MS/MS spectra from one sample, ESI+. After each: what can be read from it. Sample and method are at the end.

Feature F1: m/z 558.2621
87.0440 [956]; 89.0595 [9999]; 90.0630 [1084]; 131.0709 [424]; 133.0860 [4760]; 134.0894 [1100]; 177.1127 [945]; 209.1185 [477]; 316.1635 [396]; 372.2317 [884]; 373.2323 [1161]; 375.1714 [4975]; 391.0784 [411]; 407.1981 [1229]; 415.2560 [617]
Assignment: Low-mass fragments fit 133.0860 C6H13O3+, 89.0595 C4H9O2+, 87.0440 C4H7O2+. Retention time: 10.6 min.

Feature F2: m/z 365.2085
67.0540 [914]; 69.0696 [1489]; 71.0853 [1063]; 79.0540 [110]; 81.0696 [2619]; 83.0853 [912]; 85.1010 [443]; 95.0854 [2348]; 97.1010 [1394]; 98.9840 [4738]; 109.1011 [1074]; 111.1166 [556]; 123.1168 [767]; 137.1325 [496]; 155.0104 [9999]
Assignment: Ion formula probably C17H34O6P+. Retention time: 10.6 min.
Assigned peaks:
- 155.0104 C3H8O5P+
- 137.1325 C10H17+
- 123.1168 C9H15+
- 111.1166 C8H15+
- 109.1011 C8H13+
- 98.9840 H4O4P+
- 97.1010 C7H13+
- 95.0854 C7H11+
- 85.1010 C6H13+
- 83.0853 C6H11+
- 81.0696 C6H9+
- 71.0853 C5H11+
- 69.0696 C5H9+
- 67.0540 C5H7+

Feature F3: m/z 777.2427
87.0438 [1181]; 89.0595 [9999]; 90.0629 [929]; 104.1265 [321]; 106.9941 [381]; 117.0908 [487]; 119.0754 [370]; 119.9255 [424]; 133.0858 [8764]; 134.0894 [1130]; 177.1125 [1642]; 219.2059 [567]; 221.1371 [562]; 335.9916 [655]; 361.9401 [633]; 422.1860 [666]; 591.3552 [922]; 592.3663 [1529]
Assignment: Low-mass fragments fit 133.0858 C6H13O3+, 89.0595 C4H9O2+, 87.0438 C4H7O2+. Retention time: 10.6 min.

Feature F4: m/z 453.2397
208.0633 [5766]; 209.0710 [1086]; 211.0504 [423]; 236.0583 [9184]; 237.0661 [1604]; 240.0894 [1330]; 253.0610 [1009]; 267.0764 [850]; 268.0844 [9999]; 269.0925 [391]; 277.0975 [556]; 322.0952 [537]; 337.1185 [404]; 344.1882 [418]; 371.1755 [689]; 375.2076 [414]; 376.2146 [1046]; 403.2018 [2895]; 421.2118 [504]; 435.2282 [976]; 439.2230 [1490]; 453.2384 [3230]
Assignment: Ranked ion formulas (unconfirmed): C26H33N2O5+, score 0.38. Retention time: 10.6 min.

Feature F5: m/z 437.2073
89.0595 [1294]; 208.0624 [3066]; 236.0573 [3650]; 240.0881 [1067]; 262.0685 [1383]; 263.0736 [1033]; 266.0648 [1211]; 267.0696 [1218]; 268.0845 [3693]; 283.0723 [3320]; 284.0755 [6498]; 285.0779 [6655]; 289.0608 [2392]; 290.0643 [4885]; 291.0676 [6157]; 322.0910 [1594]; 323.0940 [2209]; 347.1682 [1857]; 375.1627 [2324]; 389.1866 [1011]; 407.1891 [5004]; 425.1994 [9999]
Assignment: The ion is C25H29N2O5+. This scan alone may not settle the call. Retention time: 10.7 min.

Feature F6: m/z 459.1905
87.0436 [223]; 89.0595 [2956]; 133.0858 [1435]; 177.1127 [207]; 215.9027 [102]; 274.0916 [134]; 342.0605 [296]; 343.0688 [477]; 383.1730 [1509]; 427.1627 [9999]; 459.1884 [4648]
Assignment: C25H28N2NaO5+; most likely C25H28N2O5 as [M+Na]+. No structure assigned. Likely class: Diazanaphthalenes. Another ion of the same compound would help confirm this. Retention time: 10.7 min.
Assigned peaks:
- 459.1884 precursor
- 427.1627 C24H24N2NaO4+ loss of CH4O
- 383.1730 C23H24N2NaO2+ loss of C2H4O3
- 343.0688 C18H12N2NaO4+

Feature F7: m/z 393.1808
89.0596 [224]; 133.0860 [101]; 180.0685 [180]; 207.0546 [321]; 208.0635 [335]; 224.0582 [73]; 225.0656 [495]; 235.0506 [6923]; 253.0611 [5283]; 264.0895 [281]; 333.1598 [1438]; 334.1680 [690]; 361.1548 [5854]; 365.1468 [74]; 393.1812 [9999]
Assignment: Neutral losses: CH4O to 361.1548, C2H4O2 to 333.1598. Ranked ion formulas (unconfirmed): C23H25N2O4+, score 0.83. The first would be C23H24N2O4 as [M+H]+. If C23H25N2O4+: fragments: 361.1548 C22H21N2O3+, 333.1598 C21H21N2O2+, 253.0611 C14H9N2O3+, 225.0656 C13H9N2O2+, 207.0546 C13H7N2O+. Retention time: 10.7 min.

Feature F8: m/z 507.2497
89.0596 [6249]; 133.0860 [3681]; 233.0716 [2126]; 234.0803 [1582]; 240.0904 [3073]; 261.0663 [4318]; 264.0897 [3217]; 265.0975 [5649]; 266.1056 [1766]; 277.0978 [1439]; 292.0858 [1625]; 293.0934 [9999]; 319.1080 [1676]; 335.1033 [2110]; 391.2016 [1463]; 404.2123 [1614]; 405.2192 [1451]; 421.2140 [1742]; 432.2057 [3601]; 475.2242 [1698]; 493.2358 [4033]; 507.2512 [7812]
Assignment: Low-mass fragments fit 133.0860 C6H13O3+, 89.0596 C4H9O2+. Retention time: 10.7 min.

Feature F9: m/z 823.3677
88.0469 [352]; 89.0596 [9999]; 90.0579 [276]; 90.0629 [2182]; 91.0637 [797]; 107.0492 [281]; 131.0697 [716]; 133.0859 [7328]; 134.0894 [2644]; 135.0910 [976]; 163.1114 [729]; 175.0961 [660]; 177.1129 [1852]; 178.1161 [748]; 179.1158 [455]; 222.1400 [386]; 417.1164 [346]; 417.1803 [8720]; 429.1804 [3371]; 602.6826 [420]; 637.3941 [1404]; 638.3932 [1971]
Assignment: Low-mass fragments fit 163.1114 C11H15O+, 133.0859 C6H13O3+, 131.0697 C6H11O3+, 89.0596 C4H9O2+. Retention time: 10.7 min.

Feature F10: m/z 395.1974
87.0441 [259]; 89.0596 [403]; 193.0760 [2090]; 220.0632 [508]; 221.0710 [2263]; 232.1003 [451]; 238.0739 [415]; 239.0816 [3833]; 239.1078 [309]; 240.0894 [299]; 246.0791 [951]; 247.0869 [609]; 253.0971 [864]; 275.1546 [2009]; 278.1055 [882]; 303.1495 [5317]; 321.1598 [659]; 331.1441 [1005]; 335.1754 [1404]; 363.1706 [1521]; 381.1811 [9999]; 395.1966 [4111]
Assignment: C23H27N2O4+; most likely C23H26N2O4 as [M+H]+. No structure assigned. Retention time: 10.7 min.
Assigned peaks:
- 395.1966 precursor
- 381.1811 C22H25N2O4+ loss of CH2
- 363.1706 C22H23N2O3+ loss of CH4O
- 335.1754 C21H23N2O2+ loss of C2H4O2
- 331.1441 C21H19N2O2+ loss of C2H8O2
- 321.1598 C20H21N2O2+ loss of C3H6O2
- 303.1495 C20H19N2O+ loss of C3H8O3
- 275.1546 C19H19N2+
- 253.0971 C15H13N2O2+
- 247.0869 C16H11N2O+
- 239.0816 C14H11N2O2+
- 221.0710 C14H9N2O+
- 193.0760 C13H9N2+

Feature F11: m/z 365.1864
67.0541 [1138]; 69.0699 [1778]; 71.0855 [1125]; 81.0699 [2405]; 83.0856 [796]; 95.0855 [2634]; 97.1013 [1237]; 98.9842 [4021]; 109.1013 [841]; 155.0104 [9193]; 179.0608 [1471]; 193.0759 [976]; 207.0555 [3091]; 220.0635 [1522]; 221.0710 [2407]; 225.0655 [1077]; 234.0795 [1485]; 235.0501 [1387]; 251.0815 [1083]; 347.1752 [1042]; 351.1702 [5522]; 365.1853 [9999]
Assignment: Neutral losses: H2O to 347.1752. Low-mass fragments fit 109.1013 C8H13+, 97.1013 C7H13+, 95.0855 C7H11+, 83.0856 C6H11+, 81.0699 C6H9+, 71.0855 C5H11+, 69.0699 C5H9+, 67.0541 C5H7+. Retention time: 10.7 min.

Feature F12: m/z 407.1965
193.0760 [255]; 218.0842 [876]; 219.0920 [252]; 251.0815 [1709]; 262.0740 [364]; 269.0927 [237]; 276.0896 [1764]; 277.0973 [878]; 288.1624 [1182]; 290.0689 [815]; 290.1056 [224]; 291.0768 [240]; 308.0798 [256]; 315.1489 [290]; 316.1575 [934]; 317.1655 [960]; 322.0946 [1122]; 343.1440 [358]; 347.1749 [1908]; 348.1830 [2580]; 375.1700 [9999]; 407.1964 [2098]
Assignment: C24H27N2O4+; most likely C24H26N2O4 as [M+H]+. No structure assigned. Likely class: Diazanaphthalenes. Retention time: 10.7 min.
Assigned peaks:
- 407.1964 precursor
- 375.1700 C23H23N2O3+ loss of CH4O
- 348.1830 C22H24N2O2+•
- 347.1749 C22H23N2O2+ loss of C2H4O2
- 322.0946 C18H14N2O4+•
- 317.1655 C21H21N2O+ loss of C3H6O3
- 288.1624 C20H20N2+•
- 277.0973 C17H13N2O2+
- 276.0896 C17H12N2O2+•
- 251.0815 C15H11N2O2+

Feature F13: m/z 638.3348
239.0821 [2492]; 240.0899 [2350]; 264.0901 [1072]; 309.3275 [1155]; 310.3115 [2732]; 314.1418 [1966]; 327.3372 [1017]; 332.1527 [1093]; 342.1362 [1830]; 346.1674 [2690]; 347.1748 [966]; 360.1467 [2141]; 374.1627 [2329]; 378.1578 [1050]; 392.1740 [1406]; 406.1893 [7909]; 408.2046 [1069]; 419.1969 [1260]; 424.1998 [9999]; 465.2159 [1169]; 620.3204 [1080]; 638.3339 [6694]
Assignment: Unknown. Retention time: 10.8 min.

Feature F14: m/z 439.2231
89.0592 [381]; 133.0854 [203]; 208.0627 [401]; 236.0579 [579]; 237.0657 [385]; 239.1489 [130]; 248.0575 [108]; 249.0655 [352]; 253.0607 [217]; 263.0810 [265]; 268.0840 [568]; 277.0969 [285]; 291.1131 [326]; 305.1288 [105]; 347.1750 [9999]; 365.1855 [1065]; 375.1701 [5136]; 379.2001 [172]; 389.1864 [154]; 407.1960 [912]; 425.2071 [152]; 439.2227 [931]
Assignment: C25H31N2O5+; most likely C25H30N2O5 as [M+H]+. No structure assigned. Likely class: Diazanaphthalenes. Retention time: 10.8 min.
Assigned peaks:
- 439.2227 precursor
- 407.1960 C24H27N2O4+ loss of CH4O
- 375.1701 C23H23N2O3+ loss of C2H8O2
- 365.1855 C22H25N2O3+ loss of C3H6O2
- 347.1750 C22H23N2O2+ loss of C3H8O3
Candidates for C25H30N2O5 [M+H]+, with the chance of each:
- streptophenazine M, COC(=O)c1cccc2nc3c(C(O)C(CCCCC(C)C)C(=O)OC)cccc3nc12 0.23
- Streptophenazine F, COC(=O)c1cccc2nc3c(C(C(=O)OC)C(O)CCCCC(C)C)cccc3nc12 0.08
- Streptophenazine G, CCC(C)CCCC(O)C(C(=O)OC)c1cccc2nc3c(C(=O)OC)cccc3nc12 0.04
- something else 0.65

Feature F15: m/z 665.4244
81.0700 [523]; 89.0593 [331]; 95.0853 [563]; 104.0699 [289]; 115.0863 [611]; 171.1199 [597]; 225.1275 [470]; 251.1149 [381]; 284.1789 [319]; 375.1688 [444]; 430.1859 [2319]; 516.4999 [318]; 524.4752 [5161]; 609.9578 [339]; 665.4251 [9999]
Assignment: Ion formula probably C32H66KO11+. Another ion of the same compound would help confirm this. Retention time: 10.8 min.

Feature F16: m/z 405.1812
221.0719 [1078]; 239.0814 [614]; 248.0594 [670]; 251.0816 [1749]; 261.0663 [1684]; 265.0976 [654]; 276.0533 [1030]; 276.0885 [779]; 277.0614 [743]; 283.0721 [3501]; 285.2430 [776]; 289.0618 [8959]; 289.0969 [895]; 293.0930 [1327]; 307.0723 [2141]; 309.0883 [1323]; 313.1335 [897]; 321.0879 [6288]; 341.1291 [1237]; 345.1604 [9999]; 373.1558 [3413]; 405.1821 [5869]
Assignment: C24H25N2O4+; most likely C24H24N2O4 as [M+H]+. No structure assigned. Retention time: 10.8 min.
Assigned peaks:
- 405.1821 precursor
- 373.1558 C23H21N2O3+ loss of CH4O
- 345.1604 C22H21N2O2+ loss of C2H4O2
- 341.1291 C22H17N2O2+ loss of C2H8O2
- 321.0879 C18H13N2O4+ loss of C6H12
- 313.1335 C21H17N2O+ loss of C3H8O3
- 289.0969 C18H13N2O2+
- 283.0721 C15H11N2O4+
- 277.0614 C16H9N2O3+
- 265.0976 C16H13N2O2+
- 261.0663 C16H9N2O2+
- 251.0816 C15H11N2O2+
- 239.0814 C14H11N2O2+
- 221.0719 C14H9N2O+
Candidates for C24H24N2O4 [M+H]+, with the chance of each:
- COC(C(=O)Nc1ccc(NC(=O)C(OC)c2ccccc2)cc1)c1ccccc1 0.18
- something else 0.82

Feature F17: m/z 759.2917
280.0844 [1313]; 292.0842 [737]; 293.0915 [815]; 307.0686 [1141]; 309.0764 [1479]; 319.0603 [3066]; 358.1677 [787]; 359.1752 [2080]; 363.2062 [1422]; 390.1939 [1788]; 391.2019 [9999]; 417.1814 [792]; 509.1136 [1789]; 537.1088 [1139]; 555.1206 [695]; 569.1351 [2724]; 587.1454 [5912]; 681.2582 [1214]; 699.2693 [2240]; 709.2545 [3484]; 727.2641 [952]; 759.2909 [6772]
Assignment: Neutral losses: C2H4O2 to 699.2693. Ranked ion formulas (unconfirmed): C44H43N2O10+, score 0.24. Retention time: 10.9 min.

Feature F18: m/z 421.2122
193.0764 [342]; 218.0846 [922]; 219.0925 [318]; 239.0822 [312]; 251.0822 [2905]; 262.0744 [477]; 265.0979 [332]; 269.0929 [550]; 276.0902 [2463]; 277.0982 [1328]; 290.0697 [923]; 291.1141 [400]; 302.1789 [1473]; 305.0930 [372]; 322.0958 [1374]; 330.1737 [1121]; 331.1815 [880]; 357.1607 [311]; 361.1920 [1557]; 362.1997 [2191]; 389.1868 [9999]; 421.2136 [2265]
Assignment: C25H29N2O4+; most likely C25H28N2O4 as [M+H]+. No structure assigned. Likely class: Diazanaphthalenes. Retention time: 10.9 min.
Assigned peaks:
- 421.2136 precursor
- 389.1868 C24H25N2O3+ loss of CH4O
- 362.1997 C23H26N2O2+•
- 361.1920 C23H25N2O2+ loss of C2H4O2
- 331.1815 C22H23N2O+ loss of C3H6O3
- 330.1737 C22H22N2O+•
- 322.0958 C18H14N2O4+•
- 276.0902 C17H12N2O2+•
- 269.0929 C15H13N2O3+
- 251.0822 C15H11N2O2+

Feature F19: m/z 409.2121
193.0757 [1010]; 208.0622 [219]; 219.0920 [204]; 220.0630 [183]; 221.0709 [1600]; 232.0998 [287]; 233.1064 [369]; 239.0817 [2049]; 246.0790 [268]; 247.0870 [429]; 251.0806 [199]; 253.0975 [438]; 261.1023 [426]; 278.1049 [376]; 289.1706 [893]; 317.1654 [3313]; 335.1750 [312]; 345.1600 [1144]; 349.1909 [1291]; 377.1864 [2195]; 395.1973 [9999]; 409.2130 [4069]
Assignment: C24H29N2O4+; most likely C24H28N2O4 as [M+H]+. No structure assigned. Retention time: 10.9 min.
Assigned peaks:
- 409.2130 precursor
- 395.1973 C23H27N2O4+ loss of CH2
- 377.1864 C23H25N2O3+ loss of CH4O
- 349.1909 C22H25N2O2+ loss of C2H4O2
- 345.1600 C22H21N2O2+ loss of C2H8O2
- 317.1654 C21H21N2O+ loss of C3H8O3
- 289.1706 C20H21N2+
- 261.1023 C17H13N2O+
- 253.0975 C15H13N2O2+
- 247.0870 C16H11N2O+
- 239.0817 C14H11N2O2+
- 221.0709 C14H9N2O+
- 193.0757 C13H9N2+

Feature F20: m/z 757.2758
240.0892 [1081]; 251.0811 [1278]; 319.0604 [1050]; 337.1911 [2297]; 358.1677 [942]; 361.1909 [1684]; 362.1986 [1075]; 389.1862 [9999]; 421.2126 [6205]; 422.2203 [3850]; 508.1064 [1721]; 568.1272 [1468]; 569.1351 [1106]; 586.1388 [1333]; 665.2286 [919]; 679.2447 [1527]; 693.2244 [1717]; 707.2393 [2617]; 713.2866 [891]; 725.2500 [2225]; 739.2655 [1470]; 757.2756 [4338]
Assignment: Neutral losses: H2O to 739.2655, CH4O to 725.2500. Ranked ion formulas (unconfirmed): C44H41N2O10+, score 0.56. The first would be C44H40N2O10 as [M+H]+. If C44H41N2O10+: fragments: 739.2655 C44H39N2O9+, 725.2500 C43H37N2O9+, 713.2866 C43H41N2O8+, 707.2393 C43H35N2O8+, 693.2244 C42H33N2O8+, 679.2447 C42H35N2O7+, 665.2286 C41H33N2O7+, 569.1351 C34H21N2O7+, 421.2126 C25H29N2O4+, 389.1862 C24H25N2O3+, 361.1909 C23H25N2O2+, 337.1911 C21H25N2O2+, 319.0604 C19H11O5+, 251.0811 C15H11N2O2+. Retention time: 11.0 min.

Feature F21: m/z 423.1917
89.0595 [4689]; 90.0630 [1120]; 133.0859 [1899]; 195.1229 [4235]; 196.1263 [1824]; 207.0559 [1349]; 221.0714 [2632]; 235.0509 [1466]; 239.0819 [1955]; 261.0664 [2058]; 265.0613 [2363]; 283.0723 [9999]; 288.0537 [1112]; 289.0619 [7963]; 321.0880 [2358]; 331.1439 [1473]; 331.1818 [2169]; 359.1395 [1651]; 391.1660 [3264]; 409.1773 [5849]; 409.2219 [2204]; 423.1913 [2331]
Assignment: C24H27N2O5+; most likely C24H26N2O5 as [M+H]+. No structure assigned. Retention time: 11.1 min.

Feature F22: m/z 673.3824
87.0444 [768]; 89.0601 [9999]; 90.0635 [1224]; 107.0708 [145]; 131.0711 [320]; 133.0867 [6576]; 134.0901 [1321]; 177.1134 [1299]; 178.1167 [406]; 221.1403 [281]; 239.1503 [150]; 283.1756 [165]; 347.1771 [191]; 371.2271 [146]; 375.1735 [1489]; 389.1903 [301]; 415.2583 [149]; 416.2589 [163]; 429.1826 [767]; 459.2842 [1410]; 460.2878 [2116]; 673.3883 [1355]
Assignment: Low-mass fragments fit 89.0601 C4H9O2+, 87.0444 C4H7O2+. Retention time: 11.3 min.

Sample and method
Organism or sample type: Amycolatopsis japonicum
Acquired on: Orbitrap ID-X
Preparation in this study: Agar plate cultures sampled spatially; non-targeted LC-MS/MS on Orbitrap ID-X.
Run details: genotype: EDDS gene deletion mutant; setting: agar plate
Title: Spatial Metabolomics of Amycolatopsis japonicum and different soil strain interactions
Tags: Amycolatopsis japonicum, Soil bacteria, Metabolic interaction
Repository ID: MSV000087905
